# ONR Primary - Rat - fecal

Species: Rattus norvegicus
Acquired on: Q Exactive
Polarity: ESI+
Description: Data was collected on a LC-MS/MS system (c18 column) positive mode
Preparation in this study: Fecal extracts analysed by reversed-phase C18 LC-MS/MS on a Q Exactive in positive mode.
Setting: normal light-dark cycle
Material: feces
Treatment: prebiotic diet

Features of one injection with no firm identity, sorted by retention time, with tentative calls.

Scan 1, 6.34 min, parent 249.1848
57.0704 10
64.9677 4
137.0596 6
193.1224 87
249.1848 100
Likely 3',5'-Bis(tert-butyl)-4'-hydroxyacetophenone, CC(=O)c1cc(C(C)(C)C)c(O)c(C(C)(C)C)c1 (C16H24O2, [M+H]+).
Assigned peaks: 249.1848 C16H25O2+ (precursor); 193.1224 C12H17O2+ (piece *c1cc(C(C)=O)cc(C(C)(C)C)c1O); 137.0596 C8H9O2+; 57.0704 C4H9+ (piece *C(C)(C)C)
Candidates for C16H24O2 [M+H]+, with the chance of each: 3',5'-Bis(tert-butyl)-4'-hydroxyacetophenone, CC(=O)c1cc(C(C)(C)C)c(O)c(C(C)(C)C)c1 0.76; 1-(3,5-ditert-butyl-2-hydroxyphenyl)ethanone, CC(=O)c1cc(C(C)(C)C)cc(C(C)(C)C)c1O 0.03; 7-tert-butyl-2,2,8-trimethyl-3,4-dihydrochromen-6-ol, Cc1c2c(cc(O)c1C(C)(C)C)CCC(C)(C)O2 0.03; not listed 0.18

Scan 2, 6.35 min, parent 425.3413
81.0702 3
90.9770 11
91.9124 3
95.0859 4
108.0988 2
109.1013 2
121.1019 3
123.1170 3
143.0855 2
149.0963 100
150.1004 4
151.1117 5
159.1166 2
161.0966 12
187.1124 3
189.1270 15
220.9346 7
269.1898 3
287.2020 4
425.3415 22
Ion C29H45O2+, likely [M+H]+ of C29H44O2; structure open.
Assigned peaks: 425.3415 C29H45O2+ (precursor); 189.1270 C13H17O+; 161.0966 C11H13O+; 151.1117 C10H15O+; 149.0963 C10H13O+; 95.0859 C7H11+
Candidates for C29H44O2 [M+H]+, with the chance of each: alpha-Tocotrienol, CC(C)=CCCC(C)=CCCC(C)=CCCC1(C)CCc2c(C)c(O)c(C)c(C)c2O1 0.50; CC(=CCCC(C)=CCCC(C)=CCCC1(C)CCc2c(C)cc(C)c(C)c2O1)CO (in silico) 0.04; not listed 0.46

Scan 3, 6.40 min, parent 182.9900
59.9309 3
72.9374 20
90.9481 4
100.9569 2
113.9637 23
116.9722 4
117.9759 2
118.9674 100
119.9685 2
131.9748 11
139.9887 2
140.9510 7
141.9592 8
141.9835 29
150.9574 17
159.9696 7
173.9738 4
Reads as inorganic or metal-containing ion.

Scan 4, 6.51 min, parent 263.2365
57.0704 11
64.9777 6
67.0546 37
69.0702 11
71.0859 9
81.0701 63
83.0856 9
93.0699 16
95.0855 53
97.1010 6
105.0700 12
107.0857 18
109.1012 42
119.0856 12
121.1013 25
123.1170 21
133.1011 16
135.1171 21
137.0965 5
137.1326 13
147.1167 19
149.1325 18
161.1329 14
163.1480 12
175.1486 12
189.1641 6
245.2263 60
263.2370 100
Ion formula C18H31O+; adduct and structure open. Class: Fatty Acyls.
Assigned peaks: 263.2370 C18H31O+ (precursor); 245.2263 C18H29+ (loss of H2O); 189.1641 C14H21+ (loss of C4H10O); 175.1486 C13H19+ (loss of C5H12O); 163.1480 C12H19+; 161.1329 C12H17+; 149.1325 C11H17+; 147.1167 C11H15+; 137.1326 C10H17+; 137.0965 C9H13O+; 135.1171 C10H15+; 133.1011 C10H13+; 123.1170 C9H15+; 121.1013 C9H13+; 119.0856 C9H11+; 109.1012 C8H13+; 107.0857 C8H11+; 105.0700 C8H9+; 97.1010 C7H13+; 95.0855 C7H11+; 93.0699 C7H9+; 83.0856 C6H11+; 81.0701 C6H9+; 71.0859 C5H11+; 69.0702 C5H9+; 67.0546 C5H7+; 57.0704 C4H9+

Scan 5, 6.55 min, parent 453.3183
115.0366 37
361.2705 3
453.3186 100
Ion C24H46NaO6+, likely [M+Na]+ of C24H46O6; structure open.
Assigned peaks: 453.3186 C24H46NaO6+ (precursor); 361.2705 C21H38NaO3+ (loss of C3H8O3); 115.0366 C3H8NaO3+

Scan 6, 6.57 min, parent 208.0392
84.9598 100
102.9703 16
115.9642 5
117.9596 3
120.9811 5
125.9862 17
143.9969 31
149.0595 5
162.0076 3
Likely calcium adduct ion: CaC7H10N3O2+.

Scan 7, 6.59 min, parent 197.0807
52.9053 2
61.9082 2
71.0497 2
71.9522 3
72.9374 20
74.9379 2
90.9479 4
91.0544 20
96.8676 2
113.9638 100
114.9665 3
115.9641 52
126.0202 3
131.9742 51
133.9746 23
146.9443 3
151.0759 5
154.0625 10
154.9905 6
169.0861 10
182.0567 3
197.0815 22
Best ion formula, uncertain: C10H13O4+. A better scan would help confirm this. Some main peaks are unassigned, so the spectrum may be mixed.

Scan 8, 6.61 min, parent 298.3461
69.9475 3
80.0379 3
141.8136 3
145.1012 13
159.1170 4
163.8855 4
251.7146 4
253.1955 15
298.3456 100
Best ion formula, uncertain: C20H44N+. A better scan would help confirm this.

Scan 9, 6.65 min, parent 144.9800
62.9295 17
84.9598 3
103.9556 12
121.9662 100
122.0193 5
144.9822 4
Reads as inorganic or metal-containing ion.

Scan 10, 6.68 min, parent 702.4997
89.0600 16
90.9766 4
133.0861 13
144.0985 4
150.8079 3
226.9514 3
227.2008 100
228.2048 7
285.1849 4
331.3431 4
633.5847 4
[M+NH4]+ of C34H68O13; probably CCCCCCCCCCCC(=O)OCCOCCOCCOCCOCCOCCOCCOCCOCCOCCOCCO or a near isomer. Class: Fatty Acyls.
Assigned peaks: 227.2008 C14H27O2+; 133.0861 C6H13O3+; 89.0600 C4H9O2+
Candidates for C34H68O13 [M+NH4]+, with the chance of each: CCCCCCCCCCCC(=O)OCCOCCOCCOCCOCCOCCOCCOCCOCCOCCOCCO 0.74; not listed 0.26

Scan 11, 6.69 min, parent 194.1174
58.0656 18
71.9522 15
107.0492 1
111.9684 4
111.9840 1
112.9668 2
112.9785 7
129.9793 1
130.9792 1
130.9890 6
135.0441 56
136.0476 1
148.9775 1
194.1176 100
Ion C11H16NO2+, likely [M]+ of C11H16NO2; structure open.
Assigned peaks: 194.1176 C11H16NO2+ (precursor); 135.0441 C8H7O2+ (loss of C3H9N); 58.0656 C3H8N+
Candidates for C11H16NO2 [M]+, with the chance of each: (4-carboxyphenyl)methyl-trimethylazanium, C[N+](C)(C)Cc1ccc(C(=O)O)cc1 0.48; (3-carboxyphenyl)methyl-trimethylazanium, C[N+](C)(C)Cc1cccc(C(=O)O)c1 0.03; not listed 0.49

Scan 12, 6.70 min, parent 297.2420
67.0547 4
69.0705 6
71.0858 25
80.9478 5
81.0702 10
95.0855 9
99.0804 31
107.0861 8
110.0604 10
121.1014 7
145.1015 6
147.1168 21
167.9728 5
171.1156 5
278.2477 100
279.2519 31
Best ion formula, uncertain: C18H33O3+. Some main peaks are unassigned, so the spectrum may be mixed.

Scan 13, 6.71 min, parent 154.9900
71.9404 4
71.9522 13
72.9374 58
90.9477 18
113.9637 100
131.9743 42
Reads as inorganic or metal-containing ion.

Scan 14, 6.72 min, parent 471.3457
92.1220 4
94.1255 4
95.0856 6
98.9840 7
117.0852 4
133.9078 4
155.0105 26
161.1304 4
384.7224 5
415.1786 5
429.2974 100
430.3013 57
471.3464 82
Best ion formula, uncertain: C28H48NaO4+. A better scan would help confirm this.
Assigned peaks: 471.3464 C28H48NaO4+ (precursor); 429.2974 C25H42NaO4+ (loss of C3H6); 95.0856 C7H11+

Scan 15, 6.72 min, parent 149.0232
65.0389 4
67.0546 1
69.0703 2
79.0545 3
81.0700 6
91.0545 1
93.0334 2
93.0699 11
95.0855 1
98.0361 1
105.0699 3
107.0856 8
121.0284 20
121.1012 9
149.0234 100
Ion formula C8H5O3+; adduct and structure open.
